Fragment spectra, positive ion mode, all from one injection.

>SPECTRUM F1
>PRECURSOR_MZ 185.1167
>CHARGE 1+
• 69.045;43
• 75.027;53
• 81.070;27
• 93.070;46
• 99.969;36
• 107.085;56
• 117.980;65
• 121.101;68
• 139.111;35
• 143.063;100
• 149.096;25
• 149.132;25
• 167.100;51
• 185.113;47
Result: Likely formula C10H16O3 ([M+H]+, ion C10H17O3+). It comes off at 493 s.

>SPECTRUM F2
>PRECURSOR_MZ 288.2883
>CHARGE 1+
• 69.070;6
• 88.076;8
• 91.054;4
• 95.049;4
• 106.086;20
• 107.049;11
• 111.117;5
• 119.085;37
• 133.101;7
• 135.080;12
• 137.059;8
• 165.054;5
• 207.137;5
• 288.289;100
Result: Ion formula probably C17H38NO2+. It comes off at 487 s.

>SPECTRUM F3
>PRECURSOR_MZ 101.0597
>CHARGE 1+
• 55.055;98 C4H7+ (loss of CH2O2)
• 57.070;11 C4H9+ (loss of CO2)
• 58.066;12
• 59.050;66 C3H7O+ (loss of C2H2O)
• 59.061;36
• 60.045;27
• 74.060;31
• 74.097;63
• 83.049;45 C5H7O+ (loss of H2O)
• 90.023;6
• 101.060;100 precursor
Result: [M+H]+ of C5H8O2; probably 5-valerolactone, O=C1CCCCO1 or a near isomer. Confidence 0.73. It comes off at 496 s.
Possible structures for C5H8O2 [M+H]+ (probability): 5-valerolactone, O=C1CCCCO1 (0.49) | pent-3-enoic acid, CC=CCC(=O)O (0.05) | Gamma-Valerolactone, CC1CCC(=O)O1 (0.05) | 3,3-Dimethylacrylic acid, CC(C)=CC(=O)O (0.05) | none of these (0.36)

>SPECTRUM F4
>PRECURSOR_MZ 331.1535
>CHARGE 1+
• 91.054;73 C7H7+
• 98.984;52
• 133.101;23 C10H13+
• 137.059;45 C8H9O2+
• 149.023;38 C8H5O3+
• 149.059;27 C9H9O2+
• 151.075;100 C9H11O2+
• 163.075;25 C10H11O2+
• 189.090;35 C12H13O2+
• 227.106;54 C15H15O2+
• 231.137;22 C15H19O2+
• 255.100;46 C16H15O3+ (loss of C3H8O2)
• 267.174;63
• 285.184;38
Result: Likely formula C19H22O5 ([M+H]+, ion C19H23O5+). Confidence 0.89. It comes off at 480 s.

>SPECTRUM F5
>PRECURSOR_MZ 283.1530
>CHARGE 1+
• 81.070;13 C6H9+
• 93.070;13 C7H9+
• 95.086;20 C7H11+
• 107.049;18 C7H7O+
• 107.085;11 C8H11+
• 121.101;12 C9H13+
• 135.116;45 C10H15+
• 145.101;23 C11H13+
• 163.111;62 C11H15O+
• 209.117;11 C12H17O3+ (loss of C3H6O2)
• 227.127;37 C12H19O4+ (loss of C3H4O)
• 243.031;19
• 261.041;100
• 266.103;12
Result: Ion formula probably C15H23O5+. Confidence 0.78. It comes off at 479 s.

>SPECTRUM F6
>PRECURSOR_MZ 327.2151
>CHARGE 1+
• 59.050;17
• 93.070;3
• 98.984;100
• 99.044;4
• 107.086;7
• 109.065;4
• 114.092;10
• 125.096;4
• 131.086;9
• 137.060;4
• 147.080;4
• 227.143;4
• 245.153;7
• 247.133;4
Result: Ion formula probably C18H31O5+. Another ion of the same compound would help confirm this. Some main peaks are unassigned, so the spectrum may be mixed. It comes off at 474 s.

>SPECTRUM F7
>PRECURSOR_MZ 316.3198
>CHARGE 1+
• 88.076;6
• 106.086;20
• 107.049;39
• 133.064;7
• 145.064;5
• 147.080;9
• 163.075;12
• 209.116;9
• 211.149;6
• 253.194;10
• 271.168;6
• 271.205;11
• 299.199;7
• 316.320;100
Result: The ion is C19H42NO2+. A better scan would help confirm this. It comes off at 490 s.

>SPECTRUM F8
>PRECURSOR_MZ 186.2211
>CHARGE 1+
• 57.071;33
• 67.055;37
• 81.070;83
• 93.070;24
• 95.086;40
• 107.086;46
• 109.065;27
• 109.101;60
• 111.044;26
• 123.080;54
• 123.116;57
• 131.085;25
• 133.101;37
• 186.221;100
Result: The ion is C12H28N+. Some main peaks are unassigned, so the spectrum may be mixed. It comes off at 475 s.

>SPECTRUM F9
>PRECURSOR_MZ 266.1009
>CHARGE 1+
• 55.018;10 C3H3O+
• 93.070;8 C7H9+
• 97.065;14 C6H9O+
• 98.984;15
• 107.085;8 C8H11+
• 113.964;15
• 114.091;15 C6H12NO+
• 153.018;13 C7H5O4+
• 173.059;9 C11H9O2+ (loss of C2H7NO3)
• 175.111;10 C12H15O+ (loss of CHNO4)
• 182.008;18 C7H4NO5+ (loss of C6H12)
• 195.101;20 C11H15O3+ (loss of C2HNO2)
• 238.107;19 C12H16NO4+ (loss of CO)
• 266.101;100 precursor
Result: Ion formula probably C13H16NO5+. A better scan would help confirm this. Confidence 0.81. It comes off at 490 s.

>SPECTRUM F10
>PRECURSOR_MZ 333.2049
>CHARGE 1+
• 107.085;29 C8H11+
• 119.085;27 C9H11+
• 121.101;24 C9H13+
• 133.101;34 C10H13+
• 147.080;26 C10H11O+
• 147.116;45 C11H15+
• 175.111;26 C12H15O+
• 241.158;41 C17H21O+ (loss of C3H8O3)
• 251.179;54 C19H23+ (loss of CH6O4)
• 261.149;25 C16H21O3+ (loss of C4H8O)
• 269.154;32 C18H21O2+ (loss of C2H8O2)
• 269.190;84 C19H25O+ (loss of CH2O2 + H2O)
• 287.164;41 C18H23O3+ (loss of C2H6O)
• 315.194;100
Result: Likely formula C20H28O4 ([M+H]+, ion C20H29O4+). Confidence 0.80. It comes off at 483 s.

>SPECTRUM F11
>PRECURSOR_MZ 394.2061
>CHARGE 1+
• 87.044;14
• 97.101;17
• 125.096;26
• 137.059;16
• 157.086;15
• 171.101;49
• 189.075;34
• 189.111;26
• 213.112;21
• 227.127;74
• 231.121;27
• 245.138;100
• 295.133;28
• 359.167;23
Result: Tentative formulas, best first: C17H32NO9+, score 0.69. Top candidate: [M+NH4]+ of C17H28O9. Under C17H32NO9+: fragment formulas: 245.138 C12H21O5+, 227.127 C12H19O4+, 213.112 C11H17O4+, 189.111 C9H17O4+, 189.075 C8H13O5+, 171.101 C9H15O3+, 157.086 C8H13O3+, 137.059 C8H9O2+, 125.096 C8H13O+, 97.101 C7H13+, 87.044 C4H7O2+. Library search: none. It comes off at 484 s.

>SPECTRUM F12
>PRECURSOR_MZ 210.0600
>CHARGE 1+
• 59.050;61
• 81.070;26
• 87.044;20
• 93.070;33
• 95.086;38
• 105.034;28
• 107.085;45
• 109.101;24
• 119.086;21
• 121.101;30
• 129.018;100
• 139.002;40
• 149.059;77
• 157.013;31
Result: The ion is C6H12NO7+. A better scan would help confirm this. It comes off at 477 s.

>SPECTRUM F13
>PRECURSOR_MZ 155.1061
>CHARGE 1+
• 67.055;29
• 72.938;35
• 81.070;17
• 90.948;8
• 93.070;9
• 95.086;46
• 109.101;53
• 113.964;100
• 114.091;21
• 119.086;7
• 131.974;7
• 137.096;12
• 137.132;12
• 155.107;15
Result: Likely formula C9H14O2 ([M+H]+, ion C9H15O2+). It comes off at 491 s.

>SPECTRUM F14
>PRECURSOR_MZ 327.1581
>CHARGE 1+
• 59.050;15 C3H7O+
• 85.029;6 C4H5O2+
• 98.984;100
• 114.091;7
• 121.065;4
• 131.049;7 C9H7O+
• 133.064;22 C9H9O+
• 135.081;8 C9H11O+
• 137.059;67 C8H9O2+
• 149.096;14 C10H13O+
• 151.075;13 C9H11O2+
• 163.075;47 C10H11O2+
• 175.112;6 C12H15O+
• 221.117;5 C13H17O3+
Result: The ion is C20H23O4+. Confidence 1.00. It comes off at 477 s.
Possible structures (probability): Secoisolariciresinol, COc1cc(CC(CO)C(CO)Cc2ccc(O)c(OC)c2)ccc1O as [M+H-2H2O]+ (0.30) | CC=Cc1cc(OC)c2c(c1)C(C)C(c1ccc(O)c(OC)c1)O2 as [M+H]+ (0.05) | none of these (0.65)

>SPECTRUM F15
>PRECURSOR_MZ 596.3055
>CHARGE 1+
• 70.066;62 C4H8N+
• 84.081;43 C5H10N+
• 112.076;88 C6H10NO+
• 140.070;100 C7H10NO2+
• 141.102;50 C7H13N2O+
• 169.096;44 C8H13N2O2+
• 181.133;16 C10H17N2O+
• 209.128;23 C11H17N2O2+
• 213.101;32 C13H13N2O+
• 227.139;15 C11H19N2O3+
• 231.112;20 C13H15N2O2+
• 241.154;33 C12H21N2O3+
• 259.107;58 C14H15N2O3+
• 280.164;36 C14H22N3O3+
Result: [M+H]+ of C31H41N5O7; probably CC1NC(=O)C(NC(=O)c2ccccc2)C(C)OC(=O)C2CCCCN2C(=O)C2CCCCN2C(=O)C2CCCN2C1=O or a near isomer. Confidence 0.76. It comes off at 495 s.
Possible structures for C31H41N5O7 [M+H]+ (probability): CC1NC(=O)C(NC(=O)c2ccccc2)C(C)OC(=O)C2CCCCN2C(=O)C2CCCCN2C(=O)C2CCCN2C1=O (0.76) | none of these (0.24)

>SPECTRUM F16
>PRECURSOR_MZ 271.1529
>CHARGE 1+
• 81.070;25 C6H9+
• 93.070;22 C7H9+
• 95.086;26 C7H11+
• 105.070;30 C8H9+
• 107.085;34 C8H11+
• 109.101;51 C8H13+
• 119.086;28 C9H11+
• 131.085;25 C10H11+
• 133.101;100 C10H13+
• 145.101;32 C11H13+
• 149.059;77 C9H9O2+
• 151.111;40 C10H15O+
• 201.164;27
• 217.158;31
Result: Ion formula probably C14H23O5+. Confidence 0.79. It comes off at 489 s.
Possible structures for C14H22O5 [M+H]+ (probability): CC1CCC2C(C)C(=O)OC3OC(C)(C)OOC32C1 (0.07) | CC(=O)OCC1C2(C)CCC(O2)C1(C)COC(C)=O (0.06) | none of these (0.87)

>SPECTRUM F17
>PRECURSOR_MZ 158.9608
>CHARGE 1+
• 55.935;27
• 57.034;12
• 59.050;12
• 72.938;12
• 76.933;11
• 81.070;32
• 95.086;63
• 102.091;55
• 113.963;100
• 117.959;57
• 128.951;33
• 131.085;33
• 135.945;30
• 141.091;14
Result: Probably not a sample metabolite as such: iron adduct ion, FeC3H5NO3+. Confidence 0.97. It comes off at 489 s.

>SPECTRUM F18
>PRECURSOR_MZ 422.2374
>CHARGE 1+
• 83.086;23 C6H11+
• 111.080;18 C7H11O+
• 125.096;20 C8H13O+
• 143.070;24 C7H11O3+
• 157.085;56 C8H13O3+
• 171.101;35 C9H15O3+
• 175.096;29 C8H15O4+
• 189.111;18 C9H17O4+
• 213.112;93 C11H17O4+
• 217.107;44 C10H17O5+
• 227.127;80 C12H19O4+
• 231.122;100 C11H19O5+
• 245.138;62 C12H21O5+
• 387.200;28 C19H31O8+ (loss of H2O + NH3)
Result: Ion formula probably C19H36NO9+. It comes off at 492 s.

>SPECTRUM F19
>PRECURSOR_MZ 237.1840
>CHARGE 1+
• 95.086;41 C7H11+
• 105.070;39 C8H9+
• 107.086;31 C8H11+
• 109.101;40 C8H13+
• 119.085;61 C9H11+
• 131.086;31
• 145.101;59
• 159.065;33
• 159.116;52 C12H15+ (loss of C3H10O2)
• 161.132;48 C12H17+ (loss of C3H8O2)
• 173.132;31 C13H17+ (loss of C2H8O2)
• 201.163;85 C15H21+ (loss of 2 H2O)
• 219.101;100
• 219.173;78 C15H23O+ (loss of H2O)
Result: Likely formula C15H24O2 ([M+H]+, ion C15H25O2+). Confidence 0.98. It comes off at 476 s.
Possible structures for C15H24O2 [M+H]+ (probability): Capsidiol, C=C(C)C1CC=C2C(O)CC(O)C(C)C2(C)C1 (0.19) | C=C1CCC(C(C)(C)O)=CC2C1CCC2(C)O (0.05) | none of these (0.76)

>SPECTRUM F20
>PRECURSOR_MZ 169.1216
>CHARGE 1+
• 67.055;32 C5H7+
• 81.070;60 C6H9+ (loss of C4H8O2)
• 93.070;59 C7H9+ (loss of C3H8O2)
• 95.086;26 C7H11+ (loss of C3H6O2)
• 96.961;27
• 107.086;90 C8H11+ (loss of C2H6O2)
• 109.065;48 C7H9O+ (loss of C3H8O)
• 109.101;85 C8H13+ (loss of C2H4O2)
• 123.080;29 C8H11O+ (loss of C2H6O)
• 123.117;83 C9H15+ (loss of CH2O2)
• 128.951;100
• 133.101;70 C10H13+ (loss of 2 H2O)
• 151.111;36 C10H15O+ (loss of H2O)
• 169.122;22 precursor
Result: The ion is C10H17O2+. Confidence 1.00. It comes off at 493 s.

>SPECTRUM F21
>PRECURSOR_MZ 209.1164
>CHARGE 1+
• 59.050;89 C3H7O+
• 89.060;34
• 93.070;40 C7H9+
• 107.086;51 C8H11+
• 121.101;42 C9H13+ (loss of C3H4O3)
• 129.018;100
• 139.002;41
• 145.101;46 C11H13+ (loss of CH2O2 + H2O)
• 149.060;36 C9H9O2+ (loss of C3H8O)
• 163.112;44 C11H15O+ (loss of CH2O2)
• 173.133;36
• 191.107;38 C12H15O2+ (loss of H2O)
• 191.143;39
• 209.117;44 precursor
Result: Likely formula C12H16O3 ([M+H]+, ion C12H17O3+). Confidence 0.74. It comes off at 476 s.

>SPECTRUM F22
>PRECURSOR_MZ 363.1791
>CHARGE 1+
• 137.060;13 C8H9O2+
• 167.070;12 C9H11O3+
• 201.091;64 C13H13O2+
• 203.107;13 C13H15O2+
• 257.154;11 C17H21O2+
• 271.168;12 C18H23O2+ (loss of C2H4O4)
• 281.153;11 C19H21O2+ (loss of CH6O4)
• 283.169;25 C19H23O2+ (loss of CH4O4)
• 299.163;24 C19H23O3+ (loss of CH2O2 + H2O)
• 317.174;20 C19H25O4+ (loss of CH2O2)
• 329.173;100
• 345.168;12 C20H25O5+ (loss of H2O)
• 347.181;22
• 363.179;11 precursor
Result: Likely formula C20H26O6 ([M+H]+, ion C20H27O6+). Confidence 0.80. It comes off at 490 s.

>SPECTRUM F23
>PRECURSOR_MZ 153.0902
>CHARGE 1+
• 73.065;90 C4H9O+ (loss of C5H4O)
• 79.055;27 C6H7+ (loss of C3H6O2)
• 81.070;24 C6H9+ (loss of C3H4O2)
• 89.060;44
• 93.070;54 C7H9+ (loss of C2H4O2)
• 95.086;30 C7H11+ (loss of C2H2O2)
• 107.086;100 C8H11+ (loss of CH2O2)
• 109.101;42 C8H13+ (loss of CO2)
• 111.044;30 C6H7O2+ (loss of C3H6)
• 125.096;30 C8H13O+ (loss of CO)
• 135.043;55
• 135.080;44 C9H11O+ (loss of H2O)
• 135.116;45
• 153.091;50 precursor
Result: Likely formula C9H12O2 ([M+H]+, ion C9H13O2+). Confidence 0.75. It comes off at 481 s.

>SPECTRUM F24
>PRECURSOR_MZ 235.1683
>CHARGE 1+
• 69.070;23 C5H9+
• 95.086;23 C7H11+
• 101.060;31 C5H9O2+
• 105.070;22 C8H9+
• 107.086;23 C8H11+
• 119.086;28 C9H11+
• 133.101;24 C10H13+
• 159.065;74
• 173.081;27
• 175.148;22 C13H19+ (loss of C2H4O2)
• 189.055;26
• 217.107;24
• 217.158;40 C15H21O+ (loss of H2O)
• 235.169;100 precursor
Result: Likely formula C15H22O2 ([M+H]+, ion C15H23O2+). Confidence 0.72. It comes off at 484 s.

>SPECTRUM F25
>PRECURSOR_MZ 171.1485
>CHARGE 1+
• 55.055;5 C4H7+
• 69.070;12 C5H9+
• 72.045;32 C3H6NO+ (loss of C6H13N)
• 83.086;12 C6H11+ (loss of C3H8N2O)
• 89.071;50 C3H9N2O+ (loss of C6H10)
• 93.070;6 C7H9+ (loss of C2H10N2O)
• 97.101;7 C7H13+ (loss of C2H6N2O)
• 107.085;9 C8H11+ (loss of CH8N2O)
• 111.080;5 C7H11O+ (loss of C2H8N2)
• 125.096;9 C8H13O+ (loss of CH6N2)
• 130.966;9
• 135.116;6
• 153.091;7
• 171.149;100 precursor
Result: [M+H]+ of C9H18N2O; best candidate, uncertain: 3-Cyclohexyl-1,1-dimethylurea, CN(C)C(=O)NC1CCCCC1. Confidence 0.58. It comes off at 486 s.
Possible structures for C9H18N2O [M+H]+ (probability): 3-Cyclohexyl-1,1-dimethylurea, CN(C)C(=O)NC1CCCCC1 (0.58) | none of these (0.42)

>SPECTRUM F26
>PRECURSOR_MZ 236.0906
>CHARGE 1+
• 69.070;5 C5H9+
• 81.070;6 C6H9+
• 93.070;5 C7H9+
• 101.060;6 C5H9O2+
• 107.085;6 C8H11+
• 119.085;5 C9H11+
• 121.101;7 C9H13+
• 133.101;5 C10H13+
• 144.028;8 C5H6NO4+ (loss of C7H8)
• 159.065;22 C7H11O4+ (loss of C5H3N)
• 159.116;9
• 167.081;17
• 179.154;5
• 236.091;100 precursor
Result: Ion formula probably C12H14NO4+. Another ion of the same compound would help confirm this. Confidence 0.72. It comes off at 486 s.

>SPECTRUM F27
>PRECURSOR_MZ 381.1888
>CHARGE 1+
• 95.086;4
• 137.059;100 C8H9O2+
• 138.063;15
• 151.075;3
• 163.075;8 C10H11O2+
• 241.159;4
• 271.170;4
• 283.168;8 C19H23O2+ (loss of CH6O5)
• 299.163;10 C19H23O3+ (loss of CH6O4)
• 301.180;8 C19H25O3+ (loss of CH4O4)
• 317.172;7
• 329.174;9
• 345.165;3
• 347.183;3
Result: Likely formula C20H28O7 ([M+H]+, ion C20H29O7+). A better scan would help confirm this. Confidence 0.82. It comes off at 485 s.

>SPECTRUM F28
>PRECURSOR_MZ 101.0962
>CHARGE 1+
• 55.055;100 C4H7+ (loss of C2H6O)
• 57.070;10 C4H9+ (loss of C2H4O)
• 58.066;8
• 59.050;59 C3H7O+ (loss of C3H6)
• 59.061;25
• 60.045;7
• 72.081;6
• 74.061;31
• 74.097;41
• 83.049;32
• 84.089;6
• 93.058;9
Result: Likely formula C6H12O ([M+H]+, ion C6H13O+). Confidence 0.73. It comes off at 492 s.
Possible structures for C6H12O [M+H]+ (probability): Methyl isobutyl ketone, CC(=O)CC(C)C (0.46) | none of these (0.54)

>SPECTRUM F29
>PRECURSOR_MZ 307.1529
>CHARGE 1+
• 97.101;44 C7H13+
• 107.086;63 C8H11+
• 111.044;48 C6H7O2+
• 125.096;86 C8H13O+
• 145.100;55 C11H13+
• 153.091;39 C9H13O2+
• 171.101;79 C9H15O3+
• 185.095;58 C13H13O+
• 197.096;56 C14H13O+
• 217.142;87
• 243.137;95 C16H19O2+ (loss of CH2O2 + H2O)
• 255.137;63
• 261.148;64 C16H21O3+ (loss of CH2O2)
• 273.170;100
Result: The ion is C17H23O5+. Confidence 0.99. It comes off at 496 s.

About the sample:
Organisms in the study include: Bacteria, Fungi
MS platform: Q Exactive Plus
Sample: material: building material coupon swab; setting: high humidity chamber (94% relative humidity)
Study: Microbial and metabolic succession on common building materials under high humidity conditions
